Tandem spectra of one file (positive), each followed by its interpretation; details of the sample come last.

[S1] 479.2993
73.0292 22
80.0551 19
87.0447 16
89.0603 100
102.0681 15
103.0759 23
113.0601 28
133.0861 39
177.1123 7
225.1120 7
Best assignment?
Low-mass fragments fit 113.0601 C6H9O2+, 103.0759 C5H11O2+, 89.0603 C4H9O2+, 87.0447 C4H7O2+, 73.0292 C3H5O2+. Often a marker: 89.0603 (polyethylene glycol unit); isomers are possible. tR 6.0 min.

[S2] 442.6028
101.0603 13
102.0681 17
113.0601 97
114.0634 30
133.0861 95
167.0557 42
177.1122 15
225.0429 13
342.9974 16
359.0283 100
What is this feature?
Low-mass fragments fit 113.0601 C6H9O2+, 101.0603 C5H9O2+. tR 6.0 min.

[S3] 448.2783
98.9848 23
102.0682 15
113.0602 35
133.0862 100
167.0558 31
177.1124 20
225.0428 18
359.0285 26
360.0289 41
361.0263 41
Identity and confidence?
Low-mass fragments fit 113.0602 C6H9O2+. tR 6.0 min.

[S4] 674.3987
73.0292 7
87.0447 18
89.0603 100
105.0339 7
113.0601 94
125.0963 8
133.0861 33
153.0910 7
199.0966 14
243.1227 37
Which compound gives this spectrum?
Low-mass fragments fit 125.0963 C8H13O+, 113.0601 C6H9O2+, 89.0603 C4H9O2+, 87.0447 C4H7O2+, 73.0292 C3H5O2+. Often a marker: 89.0603 (polyethylene glycol unit); isomers are possible. tR 6.0 min.

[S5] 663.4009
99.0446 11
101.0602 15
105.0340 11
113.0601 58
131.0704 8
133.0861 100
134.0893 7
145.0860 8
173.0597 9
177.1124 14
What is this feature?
Low-mass fragments fit 113.0601 C6H9O2+, 101.0602 C5H9O2+, 99.0446 C5H7O2+. tR 6.1 min.

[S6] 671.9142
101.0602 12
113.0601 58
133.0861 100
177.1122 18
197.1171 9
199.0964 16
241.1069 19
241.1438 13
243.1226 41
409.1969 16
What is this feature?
Low-mass fragments fit 113.0601 C6H9O2+, 101.0602 C5H9O2+. tR 6.1 min.

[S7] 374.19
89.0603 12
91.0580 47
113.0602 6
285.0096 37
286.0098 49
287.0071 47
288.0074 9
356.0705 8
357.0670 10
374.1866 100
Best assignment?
Low-mass fragments fit 113.0602 C6H9O2+, 89.0603 C4H9O2+. Often a marker: 89.0603 (polyethylene glycol unit); isomers are possible. tR 6.1 min.

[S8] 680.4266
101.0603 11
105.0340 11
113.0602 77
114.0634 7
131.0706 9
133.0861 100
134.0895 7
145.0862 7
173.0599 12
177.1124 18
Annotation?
Low-mass fragments fit 145.0862 C7H13O3+, 131.0706 C6H11O3+, 113.0602 C6H9O2+, 101.0603 C5H9O2+. tR 6.1 min.

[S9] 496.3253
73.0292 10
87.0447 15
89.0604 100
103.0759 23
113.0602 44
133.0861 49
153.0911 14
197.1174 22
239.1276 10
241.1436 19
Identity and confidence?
Low-mass fragments fit 113.0602 C6H9O2+, 103.0759 C5H11O2+, 89.0604 C4H9O2+, 87.0447 C4H7O2+, 73.0292 C3H5O2+. Often a marker: 89.0604 (polyethylene glycol unit); isomers are possible. tR 6.1 min.

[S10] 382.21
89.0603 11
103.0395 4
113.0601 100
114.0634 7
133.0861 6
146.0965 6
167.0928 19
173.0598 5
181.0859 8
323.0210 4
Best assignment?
Low-mass fragments fit 146.0965 C10H12N+, 113.0601 C6H9O2+, 89.0603 C4H9O2+. tR 6.1 min.

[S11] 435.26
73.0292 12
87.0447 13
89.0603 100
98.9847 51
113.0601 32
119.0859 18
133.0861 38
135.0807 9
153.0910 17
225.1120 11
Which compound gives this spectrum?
Low-mass fragments fit 135.0807 C9H11O+, 119.0859 C9H11+, 113.0601 C6H9O2+, 89.0603 C4H9O2+, 87.0447 C4H7O2+, 73.0292 C3H5O2+. Often a marker: 89.0603 (polyethylene glycol unit); isomers are possible. tR 6.1 min.

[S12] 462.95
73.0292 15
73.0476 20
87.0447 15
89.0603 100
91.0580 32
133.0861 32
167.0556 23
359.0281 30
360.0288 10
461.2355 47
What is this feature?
Low-mass fragments fit 89.0603 C4H9O2+, 87.0447 C4H7O2+, 73.0292 C3H5O2+. Often a marker: 89.0603 (polyethylene glycol unit); isomers are possible. tR 6.1 min.

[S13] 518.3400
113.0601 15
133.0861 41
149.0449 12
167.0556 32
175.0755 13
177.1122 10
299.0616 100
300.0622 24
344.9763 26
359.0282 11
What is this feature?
Low-mass fragments fit 113.0601 C6H9O2+. tR 6.1 min.

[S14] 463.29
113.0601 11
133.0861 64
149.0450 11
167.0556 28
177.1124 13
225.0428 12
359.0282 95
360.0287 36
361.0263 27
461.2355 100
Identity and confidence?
Likely siloxane background ion. (p = 0.95). tR 6.1 min.

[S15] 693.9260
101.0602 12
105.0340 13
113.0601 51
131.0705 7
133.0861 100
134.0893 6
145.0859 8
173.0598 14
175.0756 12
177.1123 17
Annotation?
Low-mass fragments fit 131.0705 C6H11O3+, 113.0601 C6H9O2+, 101.0602 C5H9O2+. tR 6.1 min.

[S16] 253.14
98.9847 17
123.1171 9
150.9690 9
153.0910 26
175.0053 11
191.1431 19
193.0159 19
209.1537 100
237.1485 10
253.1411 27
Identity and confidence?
Low-mass fragments fit 123.1171 C9H15+. tR 6.1 min.

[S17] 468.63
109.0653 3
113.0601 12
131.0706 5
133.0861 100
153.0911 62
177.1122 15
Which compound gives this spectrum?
Low-mass fragments fit 113.0601 C6H9O2+. tR 6.1 min.

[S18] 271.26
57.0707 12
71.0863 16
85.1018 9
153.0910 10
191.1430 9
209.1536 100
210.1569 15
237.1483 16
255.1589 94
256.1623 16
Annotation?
Low-mass fragments fit 71.0863 C5H11+. tR 6.1 min.

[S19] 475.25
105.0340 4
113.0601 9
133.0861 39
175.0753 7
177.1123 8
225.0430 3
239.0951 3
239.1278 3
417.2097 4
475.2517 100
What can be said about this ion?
Low-mass fragments fit 113.0601 C6H9O2+. tR 6.1 min.

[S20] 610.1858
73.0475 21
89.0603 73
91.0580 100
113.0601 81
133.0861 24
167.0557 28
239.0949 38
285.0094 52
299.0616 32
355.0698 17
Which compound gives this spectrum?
Low-mass fragments fit 113.0601 C6H9O2+, 89.0603 C4H9O2+. Often a marker: 89.0603 (polyethylene glycol unit); isomers are possible. tR 6.1 min.

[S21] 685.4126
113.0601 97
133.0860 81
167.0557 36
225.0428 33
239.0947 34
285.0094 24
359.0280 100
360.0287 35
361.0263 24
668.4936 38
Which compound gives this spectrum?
Low-mass fragments fit 113.0601 C6H9O2+. tR 6.1 min.

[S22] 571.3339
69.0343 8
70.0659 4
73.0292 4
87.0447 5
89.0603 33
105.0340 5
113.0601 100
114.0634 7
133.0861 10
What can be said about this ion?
Low-mass fragments fit 113.0601 C6H9O2+, 89.0603 C4H9O2+, 69.0343 C4H5O+. Often a marker: 89.0603 (polyethylene glycol unit); isomers are possible. tR 6.2 min.

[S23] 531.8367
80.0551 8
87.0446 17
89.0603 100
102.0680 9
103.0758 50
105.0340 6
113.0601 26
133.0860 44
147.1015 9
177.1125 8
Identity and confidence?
Low-mass fragments fit 113.0601 C6H9O2+, 103.0758 C5H11O2+, 89.0603 C4H9O2+, 87.0446 C4H7O2+. Often a marker: 89.0603 (polyethylene glycol unit); isomers are possible. tR 6.2 min.

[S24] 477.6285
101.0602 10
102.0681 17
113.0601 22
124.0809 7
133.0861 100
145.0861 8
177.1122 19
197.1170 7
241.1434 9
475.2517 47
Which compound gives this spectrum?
Low-mass fragments fit 145.0861 C7H13O3+, 113.0601 C6H9O2+, 101.0602 C5H9O2+. tR 6.2 min.

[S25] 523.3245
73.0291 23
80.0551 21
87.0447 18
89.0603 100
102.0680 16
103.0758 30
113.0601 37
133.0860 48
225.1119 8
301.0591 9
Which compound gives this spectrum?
Low-mass fragments fit 113.0601 C6H9O2+, 103.0758 C5H11O2+, 89.0603 C4H9O2+, 87.0447 C4H7O2+, 73.0291 C3H5O2+. Often a marker: 89.0603 (polyethylene glycol unit); isomers are possible. tR 6.2 min.

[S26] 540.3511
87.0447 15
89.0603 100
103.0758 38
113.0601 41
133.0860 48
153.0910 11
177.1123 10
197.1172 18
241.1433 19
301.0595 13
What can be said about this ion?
Low-mass fragments fit 113.0601 C6H9O2+, 103.0758 C5H11O2+, 89.0603 C4H9O2+, 87.0447 C4H7O2+. Often a marker: 89.0603 (polyethylene glycol unit); isomers are possible. tR 6.2 min.

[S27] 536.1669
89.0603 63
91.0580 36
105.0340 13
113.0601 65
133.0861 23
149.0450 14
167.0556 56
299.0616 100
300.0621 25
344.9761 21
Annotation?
Low-mass fragments fit 149.0450 C5H9O5+, 113.0601 C6H9O2+, 89.0603 C4H9O2+. Often a marker: 89.0603 (polyethylene glycol unit); isomers are possible. tR 6.2 min.

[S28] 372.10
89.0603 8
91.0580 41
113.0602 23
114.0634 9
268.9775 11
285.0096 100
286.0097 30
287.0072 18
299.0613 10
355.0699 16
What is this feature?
Likely siloxane background ion. (p = 0.95). tR 6.2 min.

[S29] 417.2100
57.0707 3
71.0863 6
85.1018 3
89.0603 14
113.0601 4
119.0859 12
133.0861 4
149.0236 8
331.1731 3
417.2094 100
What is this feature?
Low-mass fragments fit 119.0859 C9H11+, 113.0601 C6H9O2+, 89.0603 C4H9O2+, 85.1018 C6H13+, 71.0863 C5H11+. Often a marker: 89.0603 (polyethylene glycol unit); isomers are possible. tR 6.2 min.

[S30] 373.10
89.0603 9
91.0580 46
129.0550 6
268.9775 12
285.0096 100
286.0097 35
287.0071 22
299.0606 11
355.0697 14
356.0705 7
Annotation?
Low-mass fragments fit 129.0550 C6H9O3+, 89.0603 C4H9O2+. tR 6.2 min.

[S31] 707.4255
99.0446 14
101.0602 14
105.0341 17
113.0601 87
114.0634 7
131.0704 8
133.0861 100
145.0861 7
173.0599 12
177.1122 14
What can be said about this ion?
Low-mass fragments fit 131.0704 C6H11O3+, 113.0601 C6H9O2+, 101.0602 C5H9O2+, 99.0446 C5H7O2+. tR 6.2 min.

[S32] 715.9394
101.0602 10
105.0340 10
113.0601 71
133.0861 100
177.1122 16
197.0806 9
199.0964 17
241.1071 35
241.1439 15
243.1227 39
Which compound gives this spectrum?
Low-mass fragments fit 113.0601 C6H9O2+, 101.0602 C5H9O2+. tR 6.2 min.

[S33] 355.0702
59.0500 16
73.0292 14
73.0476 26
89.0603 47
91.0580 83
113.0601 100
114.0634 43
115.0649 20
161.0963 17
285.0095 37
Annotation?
Low-mass fragments fit 113.0601 C6H9O2+, 89.0603 C4H9O2+, 73.0292 C3H5O2+, 59.0500 C3H7O+. Often a marker: 89.0603 (polyethylene glycol unit); isomers are possible. tR 6.2 min.

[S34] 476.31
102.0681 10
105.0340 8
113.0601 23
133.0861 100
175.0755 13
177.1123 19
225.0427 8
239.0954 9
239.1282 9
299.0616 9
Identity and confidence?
Low-mass fragments fit 113.0601 C6H9O2+. tR 6.2 min.

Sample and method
Species: Entotheonella (enriched from Theonella swinhoei)
Instrument: Q Exactive
Preparation in this study: Whole sponge extracts and extracts of Entotheonella-enriched cell fractions from differential centrifugation; UPLC-MS/MS or nanoLC-MS/MS on a Q Exactive.
Study design: Extracts of the marine sponge Theonella swinhoei (yellow chemotype) were compared with extracts of Entotheonella-enriched cell fractions obtained by differential centrifugation. The aim was to show which sponge natural products are associated with the Entotheonella symbiont.
Title: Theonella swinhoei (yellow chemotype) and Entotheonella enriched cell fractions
